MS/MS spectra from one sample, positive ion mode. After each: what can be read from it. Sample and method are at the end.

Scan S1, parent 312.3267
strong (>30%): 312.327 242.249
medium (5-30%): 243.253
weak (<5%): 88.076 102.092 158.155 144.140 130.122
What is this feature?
Small ions: 102.092 C5H12NO+, 88.076 C4H10NO+. No formula scored well. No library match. RT = 550 s

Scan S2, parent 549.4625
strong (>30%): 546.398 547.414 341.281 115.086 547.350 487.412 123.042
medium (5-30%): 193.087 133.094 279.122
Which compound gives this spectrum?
Composition C33H61N2O4+; not identified further. A better scan would help confirm this. Much of the strong signal is not assigned to this ion. RT = 552 s

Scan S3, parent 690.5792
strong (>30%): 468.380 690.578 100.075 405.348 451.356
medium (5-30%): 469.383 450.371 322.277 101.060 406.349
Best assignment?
Small ions: 101.060 C5H9O2+, 100.075 C5H10NO+. No formula scored well. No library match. RT = 554 s

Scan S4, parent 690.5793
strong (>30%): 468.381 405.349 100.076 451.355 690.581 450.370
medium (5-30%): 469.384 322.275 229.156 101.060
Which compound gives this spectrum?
Candidate ion formulas, none certain: C39H81NO6P+ (73% of fragment height). The first would be C39H80NO6P as [M+H]+. If C39H81NO6P+: main product ions: 468.381 C24H55NO5P+, 451.355 C24H52O5P+, 450.370 C24H53NO4P+, 405.349 C23H50O3P+, 322.275 C20H36NO2+, 101.060 C5H9O2+, 100.076 C5H10NO+. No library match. RT = 555 s

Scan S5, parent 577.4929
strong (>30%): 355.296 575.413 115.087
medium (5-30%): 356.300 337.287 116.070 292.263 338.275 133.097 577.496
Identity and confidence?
Small ions: 133.097 C5H13N2O2+, 116.070 C5H10NO2+, 115.087 C5H11N2O+. No formula scored well. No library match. RT = 566 s

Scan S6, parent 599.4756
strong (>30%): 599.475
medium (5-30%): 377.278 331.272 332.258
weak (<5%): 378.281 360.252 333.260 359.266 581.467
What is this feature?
Candidate ion formulas, none certain: C35H64N2NaO4+ (76% of fragment height). The first would be C35H64N2O4 as [M+Na]+. If C35H64N2NaO4+: peaks explained: 377.278 C20H38N2NaO3+, 360.252 C22H34NO3+, 359.266 C20H36N2NaO2+, 332.258 C21H34NO2+, 331.272 C19H36N2NaO+. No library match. RT = 569 s

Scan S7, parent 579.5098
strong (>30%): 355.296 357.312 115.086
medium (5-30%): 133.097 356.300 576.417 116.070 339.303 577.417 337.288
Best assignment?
Best ion formula, uncertain: C35H67N2O4+. RT = 587 s

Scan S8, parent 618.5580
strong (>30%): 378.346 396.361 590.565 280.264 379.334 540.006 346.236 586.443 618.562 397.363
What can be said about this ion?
No formula scored well. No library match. RT = 588 s

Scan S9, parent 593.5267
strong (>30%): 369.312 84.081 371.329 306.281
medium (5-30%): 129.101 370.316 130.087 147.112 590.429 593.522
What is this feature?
Small ions: 147.112 C6H15N2O2+, 130.087 C6H12NO2+, 129.101 C6H13N2O+, 84.081 C5H10N+. No formula scored well. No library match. RT = 594 s

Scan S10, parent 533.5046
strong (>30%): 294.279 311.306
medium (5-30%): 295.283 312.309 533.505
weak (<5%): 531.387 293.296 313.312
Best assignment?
Candidate ion formulas, none certain: C34H65N2O2+ (59% of fragment height). If C34H65N2O2+: peaks explained: 311.306 C19H39N2O+, 294.279 C19H36NO+. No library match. RT = 602 s

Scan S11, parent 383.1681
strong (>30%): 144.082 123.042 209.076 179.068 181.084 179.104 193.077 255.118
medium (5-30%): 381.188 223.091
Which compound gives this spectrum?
Best ion formula, uncertain: C17H28NaO8+. A better scan would help confirm this. RT = 608 s

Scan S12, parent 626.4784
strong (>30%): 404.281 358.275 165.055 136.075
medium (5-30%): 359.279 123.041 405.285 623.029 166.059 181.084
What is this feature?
Small ions: 136.075 C8H10NO+. No formula scored well. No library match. RT = 622 s

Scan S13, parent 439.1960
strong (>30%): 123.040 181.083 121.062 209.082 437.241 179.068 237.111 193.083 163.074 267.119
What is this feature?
No formula scored well. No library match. RT = 625 s

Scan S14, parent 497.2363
strong (>30%): 181.084 [C8H14NaO3+] 123.041 237.111 [C13H17O4+] 137.057 [C6H10NaO2+] 193.083 [C9H14NaO3+] 179.069 249.111 [C14H17O4+] 195.098 235.130 [C12H20NaO3+] 293.141
What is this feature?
Likely formula C23H38O10 ([M+Na]+, ion C23H38NaO10+). A better scan would help confirm this. (p = 0.84). RT = 625 s

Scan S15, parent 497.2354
strong (>30%): 237.109 [C11H18NaO4+] 181.080 137.057 [C6H10NaO2+] 209.079 [C9H14NaO4+] 123.042 255.120 [C11H20NaO5+] 295.151 [C14H24NaO5+] 235.129 [C12H20NaO3+] 179.065 223.094 [C10H16NaO4+]
Annotation?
Likely formula C23H38O10 ([M+Na]+, ion C23H38NaO10+). A better scan would help confirm this. (p = 0.81). RT = 632 s

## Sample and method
MS platform: maXis
Study design: Crude synthetic mixtures of N-acyl amides, made with fatty acids of different chain lengths and unsaturation, were analysed by LC-MS/MS. The spectra serve as reference standards for reverse metabolomics searches of public datasets. There is no biological comparison.
Run details: method: LC-MS/MS positive mode, maXis Q-ToF; run type: standard; material: synthetic N-acyl amide mixture from C15:1 fatty acid
Project: Synthetic mixtures of acyl amides
Tags: acyl amides, lipid
